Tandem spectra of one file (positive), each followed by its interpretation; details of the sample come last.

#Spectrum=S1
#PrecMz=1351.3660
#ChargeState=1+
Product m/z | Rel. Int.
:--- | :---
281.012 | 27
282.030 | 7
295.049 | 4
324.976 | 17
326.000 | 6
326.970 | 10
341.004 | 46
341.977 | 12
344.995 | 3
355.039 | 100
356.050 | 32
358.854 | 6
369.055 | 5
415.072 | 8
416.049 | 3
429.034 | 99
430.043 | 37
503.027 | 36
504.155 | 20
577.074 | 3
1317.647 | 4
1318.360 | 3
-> Likely siloxane background ion. A better scan would help confirm this. (p = 0.93). Retention time: 26.2 min.

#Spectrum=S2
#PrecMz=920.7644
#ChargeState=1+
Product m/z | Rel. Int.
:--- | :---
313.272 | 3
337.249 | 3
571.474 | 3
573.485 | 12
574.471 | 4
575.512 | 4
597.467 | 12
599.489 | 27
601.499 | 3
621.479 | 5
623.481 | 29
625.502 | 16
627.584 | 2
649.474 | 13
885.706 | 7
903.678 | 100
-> Best ion formula, uncertain: C59H102NO6+. Much of the strong signal is not assigned to this ion. Retention time: 26.4 min.

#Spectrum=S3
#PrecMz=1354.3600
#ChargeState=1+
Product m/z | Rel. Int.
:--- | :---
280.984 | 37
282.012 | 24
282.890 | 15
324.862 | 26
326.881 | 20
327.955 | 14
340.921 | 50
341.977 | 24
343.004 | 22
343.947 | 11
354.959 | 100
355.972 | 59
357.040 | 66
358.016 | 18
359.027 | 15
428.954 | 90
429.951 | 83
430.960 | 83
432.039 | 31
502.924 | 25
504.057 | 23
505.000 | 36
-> Likely siloxane background ion. A better scan would help confirm this. (p = 0.93). Retention time: 26.2 min.

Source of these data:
Organism or sample type: Homo sapiens
Instrument: LTQ Velos ETD
Study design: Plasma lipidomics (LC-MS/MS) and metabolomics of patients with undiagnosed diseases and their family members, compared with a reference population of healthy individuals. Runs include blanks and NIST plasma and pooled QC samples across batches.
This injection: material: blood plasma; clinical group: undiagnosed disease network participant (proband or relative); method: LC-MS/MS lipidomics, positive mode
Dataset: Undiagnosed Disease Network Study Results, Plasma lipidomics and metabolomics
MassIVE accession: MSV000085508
